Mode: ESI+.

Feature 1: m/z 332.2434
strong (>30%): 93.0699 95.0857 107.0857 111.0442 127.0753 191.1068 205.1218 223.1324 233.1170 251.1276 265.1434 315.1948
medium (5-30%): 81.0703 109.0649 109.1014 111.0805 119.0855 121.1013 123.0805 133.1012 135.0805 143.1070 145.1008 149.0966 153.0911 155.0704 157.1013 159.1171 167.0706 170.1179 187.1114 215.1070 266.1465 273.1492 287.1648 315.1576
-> Ion C17H34NO5+, likely [M+H]+ of C17H33NO5; structure open. Class: Fatty Acyls. A better scan would help confirm this. Estimated probability 0.89. Retention 8.2 min.
Peaks:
  170.1179 C9H16NO2+ loss of C8H18O3
  167.0706 C9H11O3+ loss of C8H23NO2
  159.1171 C12H15+ loss of C5H19NO5
  157.1013 C12H13+ loss of C5H21NO5
  155.0704 C8H11O3+ loss of C9H23NO2
  153.0911 C9H13O2+ loss of C8H21NO3
  149.0966 C10H13O+ loss of C7H21NO4
  145.1008 C11H13+ loss of C6H21NO5
  143.1070 C8H15O2+ loss of C9H19NO3
  135.0805 C9H11O+ loss of C8H23NO4
  133.1012 C10H13+ loss of C7H21NO5
  127.0753 C7H11O2+
  123.0805 C8H11O+
  121.1013 C9H13+
  119.0855 C9H11+
  111.0805 C7H11O+
  111.0442 C6H7O2+
  109.1014 C8H13+
  109.0649 C7H9O+
  107.0857 C8H11+
  95.0857 C7H11+
  93.0699 C7H9+
  81.0703 C6H9+
Chance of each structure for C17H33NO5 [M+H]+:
  CCCCOCCOCCOC(=O)CCCCCCCC(N)=O (in silico) (19%)
  other (81%)

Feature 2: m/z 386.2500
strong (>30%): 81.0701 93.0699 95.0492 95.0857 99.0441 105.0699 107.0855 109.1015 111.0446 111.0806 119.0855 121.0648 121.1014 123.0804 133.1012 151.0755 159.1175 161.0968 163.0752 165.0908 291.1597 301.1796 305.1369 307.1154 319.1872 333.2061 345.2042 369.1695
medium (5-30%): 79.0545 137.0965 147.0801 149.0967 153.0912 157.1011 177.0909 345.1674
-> Small ions: 159.1175 C12H15+, 157.1011 C12H13+, 149.0967 C10H13O+, 137.0965 C9H13O+, 133.1012 C10H13+, 121.1014 C9H13+, 119.0855 C9H11+, 111.0806 C7H11O+, 111.0446 C6H7O2+, 109.1015 C8H13+, 107.0855 C8H11+, 105.0699 C8H9+, 95.0857 C7H11+, 93.0699 C7H9+, 81.0701 C6H9+, 79.0545 C6H7+. Formula: undetermined. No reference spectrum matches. Retention 8.2 min.

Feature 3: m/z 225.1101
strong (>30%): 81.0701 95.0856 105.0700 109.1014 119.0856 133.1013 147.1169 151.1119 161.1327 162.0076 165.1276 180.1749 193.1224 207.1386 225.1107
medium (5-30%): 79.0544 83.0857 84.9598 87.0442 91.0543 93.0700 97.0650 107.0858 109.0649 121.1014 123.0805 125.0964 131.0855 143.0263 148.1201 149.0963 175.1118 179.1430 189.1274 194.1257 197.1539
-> Ion C10H18NaO4+, likely [M+Na]+ of C10H18O4; structure open. Estimated probability 0.71. Retention 8.3 min.
Peaks:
  225.1107 precursor
  151.1119 C10H15O+ loss of H3NaO3
  149.0963 C10H13O+ loss of H5NaO3
  133.1013 C10H13+ loss of H5NaO4
  131.0855 C10H11+ loss of H7NaO4
  125.0964 C8H13O+ loss of C2H5NaO3
  123.0805 C8H11O+ loss of C2H7NaO3
  121.1014 C9H13+ loss of CH5NaO4
  119.0856 C9H11+ loss of CH7NaO4
  109.1014 C8H13+ loss of C2H5NaO4
  109.0649 C7H9O+ loss of C3H9NaO3
  107.0858 C8H11+ loss of C2H7NaO4
  105.0700 C8H9+ loss of C2H9NaO4
  97.0650 C6H9O+ loss of C4H9NaO3
  95.0856 C7H11+ loss of C3H7NaO4
  93.0700 C7H9+ loss of C3H9NaO4
  91.0543 C7H7+ loss of C3H11NaO4
  87.0442 C4H7O2+ loss of C6H11NaO2
  83.0857 C6H11+ loss of C4H7NaO4
  81.0701 C6H9+ loss of C4H9NaO4
  79.0544 C6H7+ loss of C4H11NaO4

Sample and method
Source given for the study: environmental samples
Mass spectrometer: Q Exactive
Preparation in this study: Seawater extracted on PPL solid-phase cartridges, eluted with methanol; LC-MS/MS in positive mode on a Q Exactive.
Method: positive mode
Extract: PPL solid-phase extraction
Material: seawater dissolved organic matter
Title: Marine DOM Hawaii K-Bay Survey
Keywords: DOM, K-Bay, Hawaii, Environmental Metabolomics
